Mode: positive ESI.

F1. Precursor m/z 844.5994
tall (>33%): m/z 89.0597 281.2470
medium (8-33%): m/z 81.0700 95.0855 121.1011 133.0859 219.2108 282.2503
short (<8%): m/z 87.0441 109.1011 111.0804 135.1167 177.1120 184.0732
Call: Tentative composition C42H86NO15+. Retention 7.0 min.
Ranked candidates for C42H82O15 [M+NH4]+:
- CCCCCCC=CCCCCCCCC(=O)OCCOCCOCCOCCOCCOCCOCCOCCOCCOCCOCCOCCOCCO (in silico) (0.13)
- other (0.87)
Assigned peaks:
- 81.0700 = C6H9+
- 87.0441 = C4H7O2+
- 89.0597 = C4H9O2+
- 95.0855 = C7H11+
- 109.1011 = C8H13+
- 111.0804 = C7H11O+
- 133.0859 = C6H13O3+
- 177.1120 = C8H17O4+
- 219.2108 = C16H27+
- 281.2470 = C18H33O2+

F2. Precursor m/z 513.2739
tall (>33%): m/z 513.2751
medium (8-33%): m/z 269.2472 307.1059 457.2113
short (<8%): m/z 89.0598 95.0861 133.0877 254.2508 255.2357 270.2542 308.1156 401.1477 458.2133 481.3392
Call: Ion C28H43NaO5P+, likely [M+Na]+ of C28H43O5P; structure open. This ion alone may not settle the call. Retention 7.0 min.
Assigned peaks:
- 95.0861 = C7H11+
- 269.2472 = C17H33O2+
- 307.1059 = C14H21NaO4P+
- 401.1477 = C20H27NaO5P+
- 457.2113 = C24H35NaO5P+ loss of C4H8
- 513.2751 = C28H43NaO5P+ precursor

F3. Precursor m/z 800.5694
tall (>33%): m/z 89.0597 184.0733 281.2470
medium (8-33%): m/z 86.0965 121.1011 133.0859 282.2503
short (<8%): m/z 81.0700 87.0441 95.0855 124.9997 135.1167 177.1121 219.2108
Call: Fragments with one fitting formula: 95.0855 C7H11+, 89.0597 C4H9O2+, 86.0965 C5H12N+, 81.0700 C6H9+. Commonly read as 89.0597 (polyethylene glycol unit), though other structures fit. Retention 7.0 min.

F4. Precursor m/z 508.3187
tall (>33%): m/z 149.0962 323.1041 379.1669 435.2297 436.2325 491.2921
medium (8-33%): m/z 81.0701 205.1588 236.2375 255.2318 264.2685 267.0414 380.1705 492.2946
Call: Tentative composition C28H47NO5P+. Retention 7.1 min.
Assigned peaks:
- 81.0701 = C6H9+
- 149.0962 = C10H13O+
- 205.1588 = C14H21O+
- 236.2375 = C16H30N+
- 255.2318 = C16H31O2+
- 264.2685 = C18H34N+
- 267.0414 = C12H12O5P+
- 323.1041 = C16H20O5P+
- 379.1669 = C20H28O5P+
- 435.2297 = C24H36O5P+ loss of C4H11N
- 491.2921 = C28H44O5P+ loss of NH3

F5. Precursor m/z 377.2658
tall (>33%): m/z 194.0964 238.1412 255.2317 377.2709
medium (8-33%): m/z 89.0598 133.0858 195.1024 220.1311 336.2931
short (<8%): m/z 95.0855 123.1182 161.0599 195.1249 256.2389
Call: Candidate ion formulas, none certain: C18H37N2O6+ (score 0.09, explains 80%). Fragments with one fitting formula: 95.0855 C7H11+, 89.0598 C4H9O2+. Commonly read as 89.0598 (polyethylene glycol unit), though other structures fit. Retention 7.1 min.

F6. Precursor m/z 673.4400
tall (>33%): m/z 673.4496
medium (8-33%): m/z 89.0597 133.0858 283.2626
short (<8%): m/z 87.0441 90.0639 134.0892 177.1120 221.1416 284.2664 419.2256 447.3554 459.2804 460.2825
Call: Fragments with one fitting formula: 89.0597 C4H9O2+, 87.0441 C4H7O2+. Commonly read as 89.0597 (polyethylene glycol unit), though other structures fit. Retention 7.1 min.

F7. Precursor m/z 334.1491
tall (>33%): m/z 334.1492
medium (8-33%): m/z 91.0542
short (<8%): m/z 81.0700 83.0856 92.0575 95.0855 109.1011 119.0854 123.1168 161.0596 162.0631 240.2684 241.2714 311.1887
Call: Candidate ion formulas, none certain: C14H24NO8+ (score 0.29, explains 67%). Fragments with one fitting formula: 119.0854 C9H11+, 109.1011 C8H13+, 95.0855 C7H11+, 91.0542 C7H7+, 83.0856 C6H11+, 81.0700 C6H9+. Commonly read as 91.0542 (benzyl or tropylium), though other structures fit. Retention 7.2 min.

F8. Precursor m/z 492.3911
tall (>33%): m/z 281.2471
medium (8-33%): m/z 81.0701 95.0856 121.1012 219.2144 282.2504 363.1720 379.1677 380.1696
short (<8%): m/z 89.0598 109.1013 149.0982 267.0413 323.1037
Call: Fragments with one fitting formula: 109.1013 C8H13+, 95.0856 C7H11+, 89.0598 C4H9O2+, 81.0701 C6H9+. Retention 7.2 min.

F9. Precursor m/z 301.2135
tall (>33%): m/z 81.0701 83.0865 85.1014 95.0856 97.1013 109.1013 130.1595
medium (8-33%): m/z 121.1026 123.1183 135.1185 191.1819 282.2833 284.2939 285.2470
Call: Fragments with one fitting formula: 130.1595 C8H20N+, 109.1013 C8H13+, 97.1013 C7H13+, 95.0856 C7H11+, 85.1014 C6H13+, 83.0865 C6H11+, 81.0701 C6H9+. Retention 7.3 min.

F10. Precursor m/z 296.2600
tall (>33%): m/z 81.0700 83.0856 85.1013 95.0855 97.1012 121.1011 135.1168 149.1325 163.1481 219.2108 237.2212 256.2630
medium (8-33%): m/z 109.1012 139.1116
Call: Tentative composition C18H34NO2+. Retention 7.3 min.
Assigned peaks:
- 81.0700 = C6H9+
- 83.0856 = C6H11+
- 85.1013 = C6H13+
- 95.0855 = C7H11+
- 97.1012 = C7H13+
- 109.1012 = C8H13+
- 139.1116 = C9H15O+
- 149.1325 = C11H17+
- 163.1481 = C12H19+
- 219.2108 = C16H27+ loss of C2H7NO2
- 237.2212 = C16H29O+ loss of C2H5NO

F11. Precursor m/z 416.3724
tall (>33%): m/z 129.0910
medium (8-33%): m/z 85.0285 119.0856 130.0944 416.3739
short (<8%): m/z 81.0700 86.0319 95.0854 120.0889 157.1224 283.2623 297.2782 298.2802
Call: Candidate ion formulas, none certain: C24H50NO4+ (score 0.68, explains 76%). If C24H50NO4+: fragments: 297.2782 C19H37O2+, 129.0910 C7H13O2+, 119.0856 C9H11+, 85.0285 C4H5O2+. Retention 7.3 min.

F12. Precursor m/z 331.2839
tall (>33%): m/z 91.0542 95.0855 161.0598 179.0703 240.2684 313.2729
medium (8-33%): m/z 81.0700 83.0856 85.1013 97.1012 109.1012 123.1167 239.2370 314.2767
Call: Composition C19H39O4+; not identified further. Retention 7.3 min.
Assigned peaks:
- 81.0700 = C6H9+
- 83.0856 = C6H11+
- 85.1013 = C6H13+
- 91.0542 = C7H7+
- 95.0855 = C7H11+
- 97.1012 = C7H13+
- 109.1012 = C8H13+
- 239.2370 = C16H31O+ loss of C3H8O3
- 313.2729 = C19H37O3+ loss of H2O

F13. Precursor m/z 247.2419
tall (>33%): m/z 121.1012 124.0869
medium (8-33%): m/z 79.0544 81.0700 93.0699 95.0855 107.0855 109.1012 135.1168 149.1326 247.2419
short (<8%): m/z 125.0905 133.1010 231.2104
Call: Composition C18H31+; not identified further. Possibly formed in the source. Retention 7.3 min.
Assigned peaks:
- 79.0544 = C6H7+
- 81.0700 = C6H9+
- 93.0699 = C7H9+
- 95.0855 = C7H11+
- 107.0855 = C8H11+
- 109.1012 = C8H13+
- 133.1010 = C10H13+
- 149.1326 = C11H17+ loss of C7H14
- 231.2104 = C17H27+ loss of CH4
- 247.2419 = C18H31+ precursor

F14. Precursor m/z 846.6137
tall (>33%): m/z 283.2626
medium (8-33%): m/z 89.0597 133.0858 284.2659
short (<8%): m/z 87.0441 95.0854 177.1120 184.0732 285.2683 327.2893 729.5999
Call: [M+NH4]+ of C42H84O15; probably CCCCCCCCCCCCCCCC(=O)OCCOCCOCCOCCOCCOCCOCCOCCOCCOCCOCCOCCOCCO or a near isomer. Likely class: Fatty Acyls. Retention 7.4 min.
Ranked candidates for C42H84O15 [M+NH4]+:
- CCCCCCCCCCCCCCCC(=O)OCCOCCOCCOCCOCCOCCOCCOCCOCCOCCOCCOCCOCCO (0.74)
- other (0.26)
Assigned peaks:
- 89.0597 = C4H9O2+
- 133.0858 = C6H13O3+
- 283.2626 = C18H35O2+

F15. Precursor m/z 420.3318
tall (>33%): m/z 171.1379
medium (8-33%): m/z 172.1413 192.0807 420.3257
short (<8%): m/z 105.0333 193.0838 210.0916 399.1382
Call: Tentative composition C22H46NO6+. Retention 7.5 min.
Assigned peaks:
- 171.1379 = C10H19O2+

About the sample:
Organisms in the study include: Homo sapiens, Propionibacterium acnes
MS platform: Q Exactive
Preparation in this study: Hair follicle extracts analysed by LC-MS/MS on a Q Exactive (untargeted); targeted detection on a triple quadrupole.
Study: hair follicles propimycin detection
Keywords: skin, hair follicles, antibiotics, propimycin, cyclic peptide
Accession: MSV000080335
